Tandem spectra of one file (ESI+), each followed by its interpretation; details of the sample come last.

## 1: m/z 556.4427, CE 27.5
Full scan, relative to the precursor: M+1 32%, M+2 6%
1. 133.0863	100.0 C6H13O3+
2. 89.0604	93.2 C4H9O2+
3. 177.1125	26.7 C8H17O4+
4. 149.1175	14.5 C7H17O3+
5. 371.2276	11.3 C16H35O9+ (C12H27N lost)
6. 216.9232	7.2
7. 226.9518	6.6
8. 107.0708	6.2 C4H11O3+
9. 71.0863	4.6 C5H11+
10. 90.9773	3.4
11. 87.0448	3.1
Interpretation: Tentatively Octaethylene glycol monododecyl ether, CCCCCCCCCCCCOCCOCCOCCOCCOCCOCCOCCOCCO or a related isomer (C28H58O9, [M+NH4]+). Class: Organooxygen compounds. It comes off at 2.3 min.
Possible structures for C28H58O9 [M+NH4]+ (probability): Octaethylene glycol monododecyl ether, CCCCCCCCCCCCOCCOCCOCCOCCOCCOCCOCCOCCO: 69%; other: 31%

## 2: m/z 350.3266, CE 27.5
1. 151.0968	100.0 C6H15O4+ (C13H29N lost)
2. 65.9998	94.3
3. 89.0604	69.2
4. 164.9209	53.2
5. 119.0707	38.8 C5H11O3+
6. 103.0394	34.7 C4H7O3+
7. 57.0708	26.9 C4H9+
8. 147.0656	23.4
9. 107.0708	21.3 C4H11O3+
10. 90.9773	21.1
11. 71.0863	21.1 C5H11+
12. 165.0760	18.1
13. 97.0058	17.2
14. 97.0089	15.7
15. 224.8766	15.4
16. 87.0447	14.2 C4H7O2+
17. 85.1019	13.6 C6H13+
18. 149.1176	13.5 C7H17O3+
19. 222.8797	10.6
20. 113.1330	8.9 C8H17+
21. 52.9542	8.7
22. 171.1380	8.7 C10H19O2+ (C9H25NO2 lost)
23. 341.7677	8.3
24. 194.0743	8.2
25. 58.9928	7.3
26. 88.0343	7.0
27. 76.0507	6.8
Interpretation: Tentatively 2-[2-(2-tridecoxyethoxy)ethoxy]ethanol, CCCCCCCCCCCCCOCCOCCOCCO or a related isomer (C19H40O4, [M+NH4]+). The spectrum may be mixed. It comes off at 2.4 min.
Possible structures for C19H40O4 [M+NH4]+ (probability): 2-[2-(2-tridecoxyethoxy)ethoxy]ethanol, CCCCCCCCCCCCCOCCOCCOCCO: 59%; other: 41%

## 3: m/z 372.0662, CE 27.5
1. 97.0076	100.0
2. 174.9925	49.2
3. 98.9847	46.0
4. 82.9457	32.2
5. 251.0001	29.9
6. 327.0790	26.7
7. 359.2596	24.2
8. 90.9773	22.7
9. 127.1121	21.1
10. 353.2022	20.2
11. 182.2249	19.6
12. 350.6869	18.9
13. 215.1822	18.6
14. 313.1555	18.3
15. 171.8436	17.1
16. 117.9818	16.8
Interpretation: Reads as inorganic or metal-containing ion. This scan alone may not settle the call. The spectrum may be mixed. It comes off at 2.4 min.

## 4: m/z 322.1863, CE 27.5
1. 89.0603	100.0 C4H9O2+
2. 97.0068	63.0
3. 71.0863	46.8 C5H11+
4. 187.0968	45.6 C9H15O4+ (C5H13NO3 lost)
5. 57.0707	40.6 C4H9+
6. 157.0499	33.3 C7H9O4+ (C7H19NO3 lost)
7. 85.1018	33.2 C6H13+
8. 151.0969	30.0 C6H15O4+ (C8H13NO3 lost)
9. 82.9454	27.8
10. 83.0864	26.0 C6H11+
11. 131.1065	22.6 C7H15O2+ (C7H13NO5 lost)
12. 180.8948	22.6
13. 144.8306	21.8
14. 134.0797	21.1
15. 94.9101	21.0
16. 63.9457	20.7
17. 160.9752	20.4
18. 93.9237	19.3
19. 78.8850	18.7
Interpretation: Best ion formula, uncertain: C14H28NO7+. This spectrum alone may not be enough to confirm it. The spectrum may be mixed. It comes off at 2.4 min.

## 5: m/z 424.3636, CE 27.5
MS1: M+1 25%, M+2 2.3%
1. 133.0862	100.0
2. 89.0604	86.1
3. 239.1493	75.8 C10H23O6+ (C12H27N lost)
4. 177.1125	16.7
5. 90.9773	11.5
6. 220.9348	11.1
7. 149.1174	9.3 C7H17O3+
8. 151.0967	8.8 C6H15O4+
9. 57.0708	6.8 C4H9+
10. 71.0863	6.7 C5H11+
11. 195.1231	6.6 C8H19O5+
12. 107.0709	6.6 C4H11O3+
13. 85.1018	4.7 C6H13+
14. 97.0085	4.6
15. 164.9207	4.1
16. 306.8524	4.0
17. 288.9226	3.7
Interpretation: Likely Laureth-5, CCCCCCCCCCCCOCCOCCOCCOCCOCCO or a close isomer (C22H46O6, [M+NH4]+). Class: Organooxygen compounds. It comes off at 2.4 min.
Possible structures for C22H46O6 [M+NH4]+ (probability): Laureth-5, CCCCCCCCCCCCOCCOCCOCCOCCOCCO: 48%; CCCCCCCCCCC(C)OCCOCCOCCOCCOCCO: 17%; CCCCCCCCCC(CC)OCCOCCOCCOCCOCCO: 9%; CCCCCCCC(CCCC)OCCOCCOCCOCCOCCO: 4%; other: 22%

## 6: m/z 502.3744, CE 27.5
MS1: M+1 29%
1. 89.0604	100.0
2. 133.0862	84.7
3. 165.0913	56.8 C10H13O2+
4. 71.0863	50.7 C5H11+
5. 291.2323	47.6
6. 121.0652	35.7 C8H9O+
7. 247.2060	31.4 C17H27O+
8. 85.1019	30.8 C6H13+
9. 359.2072	30.6 C18H31O7+ (C9H21N lost)
10. 177.1124	21.9
11. 209.1176	21.4 C12H17O3+
12. 57.0707	21.0 C4H9+
13. 97.0075	17.5
14. 149.1176	11.8 C7H17O3+
15. 107.0706	9.6 C4H11O3+
16. 306.8526	7.3
17. 220.9356	6.3
18. 164.9208	6.2
19. 271.1544	6.1 C14H23O5+
20. 87.0447	5.5 C4H7O2+
21. 191.1068	5.4 C12H15O2+
22. 147.0805	5.3 C10H11O+
23. 90.9773	5.1
24. 315.1817	5.1 C16H27O6+ (C11H25NO lost)
25. 69.0706	4.7 C5H9+
26. 73.0656	4.6 C4H9O+
27. 87.0813	4.5 C5H11O+
28. 127.1487	4.4 C9H19+
Interpretation: Tentatively CCCCCCCCCc1ccc(OCCOCCOCCOCCOCCOCCO)cc1 or a related isomer (C27H48O7, [M+NH4]+). Class: Phenol ethers. It comes off at 2.4 min.
Possible structures for C27H48O7 [M+NH4]+ (probability): CCCCCCCCCc1ccc(OCCOCCOCCOCCOCCOCCO)cc1: 41%; CCCCCCC(C)(C)c1ccc(OCCOCCOCCOCCOCCOCCO)cc1: 15%; CCCCCCCCCc1ccccc1OCCOCCOCCOCCOCCOCCO: 5%; other: 39%

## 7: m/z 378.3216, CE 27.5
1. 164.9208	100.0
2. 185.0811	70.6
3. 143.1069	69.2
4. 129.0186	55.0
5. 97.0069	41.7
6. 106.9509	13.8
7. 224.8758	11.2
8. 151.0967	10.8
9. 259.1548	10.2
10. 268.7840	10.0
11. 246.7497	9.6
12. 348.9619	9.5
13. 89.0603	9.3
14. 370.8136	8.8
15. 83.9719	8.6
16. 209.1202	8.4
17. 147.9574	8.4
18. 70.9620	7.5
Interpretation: Best ion formula, uncertain: C20H44NO5+. This spectrum alone may not be enough to confirm it. The spectrum may be mixed. It comes off at 2.4 min.

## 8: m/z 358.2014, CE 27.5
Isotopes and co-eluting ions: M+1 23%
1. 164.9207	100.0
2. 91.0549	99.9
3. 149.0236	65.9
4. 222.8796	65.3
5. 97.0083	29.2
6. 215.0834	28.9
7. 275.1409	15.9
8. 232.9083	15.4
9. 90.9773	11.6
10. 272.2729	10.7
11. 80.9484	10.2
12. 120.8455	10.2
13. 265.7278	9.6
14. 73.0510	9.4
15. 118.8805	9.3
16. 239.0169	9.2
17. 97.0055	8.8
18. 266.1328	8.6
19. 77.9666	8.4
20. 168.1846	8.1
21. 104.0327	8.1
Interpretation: Composition C21H28NO4+; not identified further. This scan alone may not settle the call. Some main peaks are unassigned, so the spectrum may be mixed. It comes off at 2.4 min.

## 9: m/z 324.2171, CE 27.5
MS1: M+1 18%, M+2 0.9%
1. 149.0236	100.0 C8H5O3+ (C10H25NO lost)
2. 97.0070	55.8
3. 57.0708	14.3 C4H9+
4. 209.0808	13.7 C11H13O4+ (C7H17N lost)
5. 101.0602	13.3 C5H9O2+
6. 99.9309	10.5
7. 186.1731	10.1
8. 195.9967	10.1
9. 214.8012	9.9
10. 179.0925	9.6
11. 191.0706	9.0
12. 205.0868	8.9
13. 167.0344	8.2 C8H7O4+ (C10H23N lost)
14. 58.0660	8.2
Interpretation: Likely formula C18H26O4 ([M+NH4]+, ion C18H30NO4+). Class: Benzene and substituted derivatives. This scan alone may not settle the call. It comes off at 2.4 min.

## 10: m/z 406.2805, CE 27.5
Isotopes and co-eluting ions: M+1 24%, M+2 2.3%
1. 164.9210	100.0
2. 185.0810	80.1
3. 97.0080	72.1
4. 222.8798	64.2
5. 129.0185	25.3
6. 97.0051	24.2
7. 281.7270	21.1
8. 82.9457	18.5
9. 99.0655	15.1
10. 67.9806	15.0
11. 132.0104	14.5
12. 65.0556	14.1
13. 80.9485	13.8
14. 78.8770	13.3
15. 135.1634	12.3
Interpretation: Best ion formula, uncertain: C20H40NO7+. Some main peaks are unassigned, so the spectrum may be mixed. It comes off at 2.4 min.

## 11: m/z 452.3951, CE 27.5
1. 163.1332	100.0 C8H19O3+
2. 89.0604	91.5
3. 145.1226	68.1 C8H17O2+
4. 155.0706	65.5 C8H11O3+
5. 133.0862	52.0
6. 239.1493	32.2 C10H23O6+
7. 217.1074	29.3
8. 317.1966	25.4
9. 255.1604	15.5
10. 107.0708	15.5 C4H11O3+
11. 157.0861	14.7 C8H13O3+
12. 97.0083	11.9
13. 261.1341	11.4
14. 101.0967	10.9 C6H13O+
15. 149.1177	10.4 C7H17O3+
16. 173.0814	10.0 C8H13O4+
17. 57.0708	8.7 C4H9+
18. 149.0238	8.7
19. 111.0445	7.4 C6H7O2+
20. 73.0656	5.7 C4H9O+
21. 177.1127	5.1
22. 69.0707	5.0 C5H9+
23. 151.0971	5.0 C6H15O4+
24. 164.9207	4.9
25. 306.8524	4.6
26. 248.8825	4.4
27. 71.0864	4.2 C5H11+
28. 104.1075	4.2
Interpretation: Likely formula C24H50O6 ([M+NH4]+, ion C24H54NO6+). The spectrum may be mixed. It comes off at 2.4 min.
Possible structures for C24H50O6 [M+NH4]+ (probability): CCCCCCCCCCCCCCOCCOCCOCCOCCOCCO: 19%; CCCCCCCCCCOCCOCCOCCOCCOCCOCCCC: 9%; other: 72%

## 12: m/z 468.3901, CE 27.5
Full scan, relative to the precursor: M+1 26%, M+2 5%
1. 89.0604	100.0
2. 133.0863	99.2
3. 283.1756	36.9 C12H27O7+ (C12H27N lost)
4. 177.1124	27.1
5. 149.1175	12.9 C7H17O3+
6. 107.0708	6.7 C4H11O3+
7. 239.1492	6.6 C10H23O6+
8. 195.1231	5.2 C8H19O5+
9. 85.1019	5.1 C6H13+
10. 80.9486	4.7
11. 57.0707	4.6 C4H9+
12. 71.0863	4.6 C5H11+
13. 151.0967	4.2 C6H15O4+
14. 69.0707	3.2
15. 97.0086	3.1
Interpretation: Likely formula C24H50O7 ([M+NH4]+, ion C24H54NO7+). Class: Organooxygen compounds. It comes off at 2.5 min.
Possible structures for C24H50O7 [M+NH4]+ (probability): Hexaethylene glycol monododecyl ether, CCCCCCCCCCCCOCCOCCOCCOCCOCCOCCO: 38%; CCCCCCCCCCC(C)OCCOCCOCCOCCOCCOCCO (in silico): 5%; other: 57%

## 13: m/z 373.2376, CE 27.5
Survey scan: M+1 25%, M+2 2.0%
1. 299.1646	100.0 C19H23O3+ (C4H10O lost)
2. 261.1126	34.6 C15H17O4+ (C8H16 lost)
3. 317.1753	29.7 C19H25O4+ (C4H8 lost)
4. 90.9773	28.1
5. 359.2220	26.7 C22H31O4+ (CH2 lost)
6. 243.1019	24.7 C15H15O3+ (C8H18O lost)
7. 57.0708	12.6 C4H9+
8. 65.8942	11.6
9. 373.2376	10.5 C23H33O4+ (precursor)
10. 65.8922	9.1
11. 97.0069	6.5
12. 303.1598	6.2 C18H23O4+ (C5H10 lost)
13. 236.9077	3.8
14. 158.9645	3.8
Interpretation: Best ion formula, uncertain: C23H33O4+. It comes off at 2.5 min.

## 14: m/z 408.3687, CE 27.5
1. 251.0471	100.0
2. 89.0604	97.2
3. 195.1232	93.8 C8H19O5+
4. 133.0863	53.1
5. 164.9208	25.8
6. 177.1125	23.0
7. 107.0708	20.1 C4H11O3+
8. 222.8794	18.2
9. 90.9774	15.8
10. 97.0068	14.5
11. 151.0969	11.3 C6H15O4+
12. 80.9485	11.0
13. 57.0708	10.5 C4H9+
14. 224.8765	8.2
15. 212.0835	7.1
16. 374.0547	6.6
17. 309.9172	6.4
18. 149.8388	6.2
19. 239.1487	6.1
20. 133.9601	6.1
Interpretation: Best ion formula, uncertain: C22H50NO5+. The spectrum may be mixed. It comes off at 2.5 min.
Possible structures for C22H46O5 [M+NH4]+ (probability): 2-[2-[2-(2-tetradecoxyethoxy)ethoxy]ethoxy]ethanol, CCCCCCCCCCCCCCOCCOCCOCCOCCO: 39%; CCCCCCCCCCCCC(C)OCCOCCOCCOCCO (in silico): 3%; other: 58%

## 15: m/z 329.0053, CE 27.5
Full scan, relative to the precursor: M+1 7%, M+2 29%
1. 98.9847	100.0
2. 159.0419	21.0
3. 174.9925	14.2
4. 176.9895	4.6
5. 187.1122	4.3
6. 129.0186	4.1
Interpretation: Best ion formula, uncertain: C9H19Cl3O4P+. What was isolated is the M+2 isotope of that ion. It comes off at 2.5 min.

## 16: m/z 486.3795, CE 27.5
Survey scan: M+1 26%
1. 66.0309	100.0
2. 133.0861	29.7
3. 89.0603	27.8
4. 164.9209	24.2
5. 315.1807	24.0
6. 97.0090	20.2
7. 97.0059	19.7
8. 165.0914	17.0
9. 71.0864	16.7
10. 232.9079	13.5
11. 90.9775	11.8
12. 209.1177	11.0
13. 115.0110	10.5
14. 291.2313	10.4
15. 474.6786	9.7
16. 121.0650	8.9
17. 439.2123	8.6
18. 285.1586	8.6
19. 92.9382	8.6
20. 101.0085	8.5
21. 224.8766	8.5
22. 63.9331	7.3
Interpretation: Best ion formula, uncertain: C27H52NO6+. This scan alone may not settle the call. It comes off at 2.5 min.

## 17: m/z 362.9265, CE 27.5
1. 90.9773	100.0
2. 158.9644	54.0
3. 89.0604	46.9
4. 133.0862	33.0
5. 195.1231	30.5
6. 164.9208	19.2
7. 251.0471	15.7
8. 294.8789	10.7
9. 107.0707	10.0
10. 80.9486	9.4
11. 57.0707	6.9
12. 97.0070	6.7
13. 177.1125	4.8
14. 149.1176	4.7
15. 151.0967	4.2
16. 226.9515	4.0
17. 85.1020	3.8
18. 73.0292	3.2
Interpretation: Probably not a sample metabolite as such: salt cluster ion, C5H5O10Na6+. The spectrum may be mixed. It comes off at 2.5 min.

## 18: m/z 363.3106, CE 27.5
1. 90.9773	100.0
2. 89.0604	87.0
3. 133.0863	67.9
4. 195.1231	61.8 C8H19O5+ (C12H24 lost)
5. 158.9644	58.2
6. 251.0474	37.0
7. 164.9209	20.6
8. 57.0708	16.9 C4H9+
9. 107.0708	16.2 C4H11O3+
10. 65.8941	14.8
11. 177.1128	13.5
12. 65.8921	13.3
13. 71.0862	10.7 C5H11+
14. 97.0071	9.6
15. 149.1175	8.6 C7H17O3+
16. 80.9485	7.8
17. 151.0967	7.6 C6H15O4+
18. 85.1019	6.9 C6H13+
19. 226.9518	6.7
20. 311.1043	5.4
21. 294.8789	5.4
22. 87.0811	4.4 C5H11O+
23. 73.0292	4.4 C3H5O2+
24. 130.0866	3.9
25. 149.0240	3.7
Interpretation: Likely formula C20H42O5 ([M+H]+, ion C20H43O5+). The spectrum may be mixed. It comes off at 2.5 min.
Possible structures for C20H42O5 [M+H]+ (probability): 3,6,9,12-Tetraoxatetracosan-1-ol, CCCCCCCCCCCCOCCOCCOCCOCCO: 30%; 2-[2-[2-[2-(3-methylundecoxy)ethoxy]ethoxy]ethoxy]ethanol, CCCCCCCCC(C)CCOCCOCCOCCOCCO: 3%; 2-[2-[2-(2-dodecan-2-yloxyethoxy)ethoxy]ethoxy]ethanol, CCCCCCCCCCC(C)OCCOCCOCCOCCO: 3%; other: 64%

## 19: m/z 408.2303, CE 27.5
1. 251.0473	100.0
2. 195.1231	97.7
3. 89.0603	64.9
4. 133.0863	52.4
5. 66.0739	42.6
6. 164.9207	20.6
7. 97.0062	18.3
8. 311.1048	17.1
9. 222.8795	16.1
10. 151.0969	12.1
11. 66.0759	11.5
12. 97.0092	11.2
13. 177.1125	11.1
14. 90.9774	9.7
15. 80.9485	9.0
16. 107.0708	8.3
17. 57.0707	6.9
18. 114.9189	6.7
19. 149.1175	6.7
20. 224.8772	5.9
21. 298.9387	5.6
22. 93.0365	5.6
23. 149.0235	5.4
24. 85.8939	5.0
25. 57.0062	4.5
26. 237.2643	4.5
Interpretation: Low-mass fragments fit 151.0969 C6H15O4+, 149.1175 C7H17O3+, 133.0863 C6H13O3+, 107.0708 C4H11O3+, 89.0603 C4H9O2+. Commonly read as 133.0863 (polyethylene glycol unit), 89.0603 (polyethylene glycol unit), though other structures fit. The spectrum may be mixed. It comes off at 2.5 min.

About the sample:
Sample origin: Homo sapiens
MS platform: Thermo Q Exactive Orbitrap
Sample metadata: time: day 0; material: Adipocyte spheroids; extract: ACN phase; treatment: adipogenic differentiation cocktail; strain: TERT-hWA; method: ACN phase; reversed phase C18; positive mode
Project: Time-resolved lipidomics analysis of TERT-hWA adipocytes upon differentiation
